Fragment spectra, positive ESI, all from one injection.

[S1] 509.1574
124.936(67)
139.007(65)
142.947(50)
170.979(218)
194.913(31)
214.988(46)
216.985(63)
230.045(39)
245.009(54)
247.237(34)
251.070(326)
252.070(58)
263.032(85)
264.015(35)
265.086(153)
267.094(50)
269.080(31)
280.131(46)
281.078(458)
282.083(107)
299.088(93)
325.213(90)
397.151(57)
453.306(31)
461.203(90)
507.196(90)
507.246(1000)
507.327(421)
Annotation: Best ion formula, uncertain: C29H26NaO7+. This scan alone may not settle the call. Much of the strong signal is not assigned to this ion. Eluted at 8.1 min.

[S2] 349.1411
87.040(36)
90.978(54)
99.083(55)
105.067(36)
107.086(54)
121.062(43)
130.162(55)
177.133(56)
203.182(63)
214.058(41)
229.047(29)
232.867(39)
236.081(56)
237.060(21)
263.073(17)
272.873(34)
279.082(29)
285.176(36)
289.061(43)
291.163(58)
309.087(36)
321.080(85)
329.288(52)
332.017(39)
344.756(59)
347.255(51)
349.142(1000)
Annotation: Best ion formula, uncertain: C20H22NaO4+. This scan alone may not settle the call. Eluted at 8.1 min.

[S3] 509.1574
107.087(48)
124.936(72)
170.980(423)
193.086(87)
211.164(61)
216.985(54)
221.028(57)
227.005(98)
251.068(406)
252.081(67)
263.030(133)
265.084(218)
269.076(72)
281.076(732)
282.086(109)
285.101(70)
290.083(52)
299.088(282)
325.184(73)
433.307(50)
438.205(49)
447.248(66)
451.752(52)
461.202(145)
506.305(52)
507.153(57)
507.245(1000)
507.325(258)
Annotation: Best ion formula, uncertain: C29H26NaO7+. This scan alone may not settle the call. Eluted at 8.1 min.

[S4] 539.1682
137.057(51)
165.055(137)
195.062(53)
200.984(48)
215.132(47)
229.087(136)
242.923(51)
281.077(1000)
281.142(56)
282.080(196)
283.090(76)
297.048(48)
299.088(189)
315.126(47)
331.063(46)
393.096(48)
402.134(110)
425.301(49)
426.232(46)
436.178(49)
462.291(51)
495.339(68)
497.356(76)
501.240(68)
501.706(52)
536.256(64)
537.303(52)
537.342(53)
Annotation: Ion formula C30H28NaO8+; adduct and structure open. Eluted at 8.1 min.

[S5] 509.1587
95.104(44)
124.936(59)
147.006(47)
170.980(232)
189.126(40)
226.072(54)
229.093(69)
243.067(39)
245.019(66)
251.070(619) "C16H11O3+"
263.028(60)
265.046(81) "C14H10NaO4+"
265.083(206) "C15H14NaO3+"
267.105(48)
269.076(80)
280.115(45)
281.079(803) "C17H13O4+"
282.082(171)
290.158(46)
299.090(142) "C17H15O5+"
300.091(127)
395.108(43) "C20H20NaO7+"
401.137(56)
447.213(48)
461.200(90)
472.223(40)
507.243(1000)
507.347(49)
Annotation: Best ion formula, uncertain: C29H26NaO7+. This scan alone may not settle the call. Confidence 0.65. Eluted at 8.1 min.

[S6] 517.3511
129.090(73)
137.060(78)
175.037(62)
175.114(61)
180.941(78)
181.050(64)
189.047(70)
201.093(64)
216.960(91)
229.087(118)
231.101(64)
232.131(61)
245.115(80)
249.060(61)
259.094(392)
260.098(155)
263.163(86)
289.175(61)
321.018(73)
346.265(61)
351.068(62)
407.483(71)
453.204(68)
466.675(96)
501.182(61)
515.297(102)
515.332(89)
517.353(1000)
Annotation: Best ion formula, uncertain: C31H49O6+. This scan alone may not settle the call. Eluted at 8.1 min.

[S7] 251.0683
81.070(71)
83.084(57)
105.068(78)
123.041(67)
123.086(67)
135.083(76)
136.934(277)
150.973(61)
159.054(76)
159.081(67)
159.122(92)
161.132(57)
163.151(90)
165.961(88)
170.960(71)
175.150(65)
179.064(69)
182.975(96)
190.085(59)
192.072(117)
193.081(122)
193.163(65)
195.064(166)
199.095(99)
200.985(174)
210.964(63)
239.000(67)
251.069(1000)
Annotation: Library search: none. No formula scored well. By mass alone: 81.070 C6H9+. Eluted at 8.2 min.

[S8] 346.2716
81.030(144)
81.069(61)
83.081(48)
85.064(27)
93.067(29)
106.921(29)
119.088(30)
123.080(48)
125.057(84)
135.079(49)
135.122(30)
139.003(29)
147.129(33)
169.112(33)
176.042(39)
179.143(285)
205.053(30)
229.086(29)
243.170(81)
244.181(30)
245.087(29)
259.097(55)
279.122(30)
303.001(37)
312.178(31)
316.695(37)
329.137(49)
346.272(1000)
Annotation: Ion formula C20H37NNaO2+; adduct and structure open. This ion alone may not settle the call. Eluted at 8.2 min.

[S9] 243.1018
129.068(78)
131.048(271)
132.055(55)
147.044(45) "C9H7O2+"
155.044(48)
159.046(169)
160.051(98) "C10H8O2+•"
161.065(59)
165.074(45)
168.057(43)
171.039(51)
173.060(192) "C11H9O2+"
174.066(44)
175.038(119) "C10H7O3+"
177.055(88) "C10H9O3+"
187.037(127)
187.073(55)
188.043(57)
189.055(810) "C11H9O3+"
190.055(53)
200.083(45)
201.055(236)
202.062(44)
203.070(55) "C12H11O3+"
212.087(51)
213.055(61) "C13H9O3+"
213.084(59)
243.101(1000) "C15H15O3+ (precursor)"
Annotation: Ion formula C15H15O3+; adduct and structure open. This scan alone may not settle the call. Confidence 0.97. Eluted at 8.2 min.

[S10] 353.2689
81.069(201) "C6H9+"
91.053(61)
93.069(96)
95.086(133) "C7H11+"
107.084(57)
109.100(144)
119.084(53)
121.100(127) "C9H13+"
123.120(81)
133.101(111) "C10H13+"
135.117(119) "C10H15+"
137.131(101)
149.130(113)
150.134(68)
159.116(51) "C12H15+"
161.135(74)
163.147(185) "C12H19+"
165.126(61) "C11H17O+"
177.166(87)
233.229(82)
243.207(162)
261.222(1000) "C18H29O+"
262.221(196)
335.264(88)
349.065(68)
351.158(61)
351.276(61)
353.271(293) "C21H37O4+ (precursor)"
Annotation: C21H37O4+; most likely C21H36O4 as [M+H]+. No structure assigned. This scan alone may not settle the call. Confidence 0.81. Eluted at 8.2 min.

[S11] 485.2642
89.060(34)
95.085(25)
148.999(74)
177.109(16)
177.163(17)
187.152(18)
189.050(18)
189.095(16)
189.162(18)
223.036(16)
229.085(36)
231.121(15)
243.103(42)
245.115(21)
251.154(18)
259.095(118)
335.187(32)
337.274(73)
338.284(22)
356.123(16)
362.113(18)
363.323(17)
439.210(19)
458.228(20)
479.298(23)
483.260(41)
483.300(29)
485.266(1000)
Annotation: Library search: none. No formula scored well. By mass alone: 95.085 C7H11+, 89.060 C4H9O2+. Often a marker: 89.060 (polyethylene glycol unit); isomers are possible. Eluted at 8.2 min.

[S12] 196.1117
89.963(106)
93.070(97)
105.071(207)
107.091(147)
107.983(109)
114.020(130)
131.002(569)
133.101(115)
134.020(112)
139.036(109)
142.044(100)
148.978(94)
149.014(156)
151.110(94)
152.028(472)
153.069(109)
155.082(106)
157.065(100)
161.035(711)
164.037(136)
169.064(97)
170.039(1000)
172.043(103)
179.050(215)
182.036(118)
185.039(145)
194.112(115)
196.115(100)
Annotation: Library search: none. No formula scored well. Eluted at 8.2 min.

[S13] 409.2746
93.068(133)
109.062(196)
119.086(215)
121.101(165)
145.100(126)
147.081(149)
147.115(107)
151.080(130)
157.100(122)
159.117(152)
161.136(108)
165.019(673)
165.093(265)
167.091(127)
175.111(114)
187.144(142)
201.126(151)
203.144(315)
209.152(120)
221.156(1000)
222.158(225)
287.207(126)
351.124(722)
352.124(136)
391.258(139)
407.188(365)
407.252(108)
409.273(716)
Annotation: Ion formula C27H37O3+; adduct and structure open. This scan alone may not settle the call. Much of the strong signal is not assigned to this ion. Eluted at 8.2 min.

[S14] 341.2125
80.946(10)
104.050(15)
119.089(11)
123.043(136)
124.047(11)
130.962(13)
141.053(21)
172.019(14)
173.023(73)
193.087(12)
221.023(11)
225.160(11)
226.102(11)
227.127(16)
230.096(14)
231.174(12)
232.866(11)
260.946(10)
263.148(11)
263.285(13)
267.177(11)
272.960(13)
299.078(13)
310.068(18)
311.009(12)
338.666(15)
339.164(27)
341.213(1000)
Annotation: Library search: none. No formula scored well. By mass alone: 104.050 C7H6N+. Eluted at 8.2 min.

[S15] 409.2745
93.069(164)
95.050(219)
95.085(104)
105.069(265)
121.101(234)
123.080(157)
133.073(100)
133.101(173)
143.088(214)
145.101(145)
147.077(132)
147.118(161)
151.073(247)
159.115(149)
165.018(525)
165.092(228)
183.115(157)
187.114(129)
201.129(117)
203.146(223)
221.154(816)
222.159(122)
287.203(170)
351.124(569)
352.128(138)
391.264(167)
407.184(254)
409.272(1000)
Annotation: Best ion formula, uncertain: C27H37O3+. This scan alone may not settle the call. Eluted at 8.2 min.

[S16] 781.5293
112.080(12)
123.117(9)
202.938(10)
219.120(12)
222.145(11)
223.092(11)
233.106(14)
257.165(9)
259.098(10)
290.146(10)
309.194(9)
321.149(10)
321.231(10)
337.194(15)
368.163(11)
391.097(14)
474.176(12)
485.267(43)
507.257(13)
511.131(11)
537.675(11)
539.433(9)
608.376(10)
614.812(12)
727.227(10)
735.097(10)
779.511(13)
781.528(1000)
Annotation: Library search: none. No formula scored well. By mass alone: 123.117 C9H15+. Eluted at 8.2 min.

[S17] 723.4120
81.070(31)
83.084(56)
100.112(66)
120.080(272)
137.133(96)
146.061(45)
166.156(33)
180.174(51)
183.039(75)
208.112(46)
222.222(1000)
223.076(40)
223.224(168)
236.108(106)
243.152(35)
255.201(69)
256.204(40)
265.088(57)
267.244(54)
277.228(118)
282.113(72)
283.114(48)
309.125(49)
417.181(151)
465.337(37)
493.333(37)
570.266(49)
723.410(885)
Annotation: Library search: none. No formula scored well. By mass alone: 137.133 C10H17+, 100.112 C6H14N+. Eluted at 8.3 min.

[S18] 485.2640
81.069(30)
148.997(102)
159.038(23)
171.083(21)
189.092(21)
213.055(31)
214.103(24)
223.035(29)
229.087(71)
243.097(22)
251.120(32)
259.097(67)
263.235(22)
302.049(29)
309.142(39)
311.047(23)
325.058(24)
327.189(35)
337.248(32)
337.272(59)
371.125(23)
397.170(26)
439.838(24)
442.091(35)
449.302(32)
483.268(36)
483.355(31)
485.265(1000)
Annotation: Best ion formula, uncertain: C23H43NaO7P+. Eluted at 8.3 min.

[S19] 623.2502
133.084(60)
392.198(33)
444.191(38) "C26H26N3O4+"
475.179(77) "C34H23N2O+"
476.185(33)
489.227(79)
490.213(32)
499.214(81) "C34H29NO3+•"
500.219(36)
501.196(65)
513.195(31) "C34H27NO4+•"
517.232(82)
527.210(31)
529.223(76)
535.236(35) "C34H33NO5+•"
545.215(137) "C33H29N4O4+"
546.228(66)
564.243(57)
573.216(48)
574.225(51)
575.223(33)
577.377(41)
605.241(151)
606.237(44)
620.400(38)
620.454(31)
621.403(95)
623.251(1000) "C35H35N4O7+ (precursor)"
Annotation: Best ion formula, uncertain: C35H35N4O7+. Confidence 0.84. Eluted at 8.3 min.

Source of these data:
Organism: Citrus sinensis
MS platform: maXis 4G
Preparation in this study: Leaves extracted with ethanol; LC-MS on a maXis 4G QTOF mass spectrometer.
This injection: method: maXis 4G LC-MS; extract: ethanol; material: leaf
Project: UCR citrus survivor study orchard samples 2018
